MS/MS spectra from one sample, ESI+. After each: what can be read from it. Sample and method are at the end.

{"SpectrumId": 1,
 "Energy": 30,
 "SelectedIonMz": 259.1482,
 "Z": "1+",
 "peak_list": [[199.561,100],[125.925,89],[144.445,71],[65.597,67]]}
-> Likely inorganic or metal-containing ion. A better scan would help confirm this. Confidence 0.78. Eluted at 851 s.

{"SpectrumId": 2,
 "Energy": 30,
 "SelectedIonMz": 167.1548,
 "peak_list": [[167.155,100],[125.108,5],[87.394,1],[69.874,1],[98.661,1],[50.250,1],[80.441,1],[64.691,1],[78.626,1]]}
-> Composition C10H19N2+; not identified further. A better scan would help confirm this. Eluted at 852 s.

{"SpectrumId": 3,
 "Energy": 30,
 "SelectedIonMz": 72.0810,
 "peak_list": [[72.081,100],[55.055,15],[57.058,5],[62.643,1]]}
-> Composition C4H10N+; not identified further. Confidence 1.00. Eluted at 853 s.
Annotated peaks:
  72.081 precursor
  55.055 C4H7+ loss of NH3

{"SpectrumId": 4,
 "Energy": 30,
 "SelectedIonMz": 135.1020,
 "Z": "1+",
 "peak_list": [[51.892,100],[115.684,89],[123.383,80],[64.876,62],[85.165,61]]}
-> Composition C6H15O3+; not identified further. A better scan would help confirm this. Much of the strong signal is not assigned to this ion. Eluted at 850 s.

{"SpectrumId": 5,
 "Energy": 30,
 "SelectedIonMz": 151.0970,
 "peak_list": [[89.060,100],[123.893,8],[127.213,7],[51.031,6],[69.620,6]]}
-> Ion C6H15O4+, likely [M+H]+ of C6H14O4; structure open. Likely class: Organooxygen compounds. Confidence 0.88. Eluted at 851 s.
Annotated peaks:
  89.060 C4H9O2+ loss of C2H6O2
Ranked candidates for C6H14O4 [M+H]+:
  0.41 Triethylene glycol, OCCOCCOCCO
  0.59 not listed

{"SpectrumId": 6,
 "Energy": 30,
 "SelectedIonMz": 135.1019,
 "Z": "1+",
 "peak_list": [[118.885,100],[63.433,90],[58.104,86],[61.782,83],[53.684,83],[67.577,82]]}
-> Tentative composition C6H15O3+. A better scan would help confirm this. Much of the strong signal is not assigned to this ion. Eluted at 853 s.

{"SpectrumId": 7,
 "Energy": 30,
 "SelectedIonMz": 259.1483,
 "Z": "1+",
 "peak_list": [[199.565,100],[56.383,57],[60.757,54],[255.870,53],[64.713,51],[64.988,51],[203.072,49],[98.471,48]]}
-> Likely inorganic or metal-containing ion. A better scan would help confirm this. Confidence 0.78. Eluted at 854 s.

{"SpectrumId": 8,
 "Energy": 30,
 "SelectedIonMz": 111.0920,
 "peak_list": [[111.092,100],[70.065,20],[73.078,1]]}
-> Composition C6H11N2+; not identified further. A better scan would help confirm this. Confidence 0.97. Eluted at 853 s.
Annotated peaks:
  111.092 precursor
  70.065 C4H8N+ loss of C2H3N

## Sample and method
Sample origin: Homo sapiens
Instrument: Thermo Q Exactive Plus Orbitrap
Time: time point 15
Material: jejunum lumen supernatant
Method: HILIC, positive mode
Sample: factor: Time point 15
Title: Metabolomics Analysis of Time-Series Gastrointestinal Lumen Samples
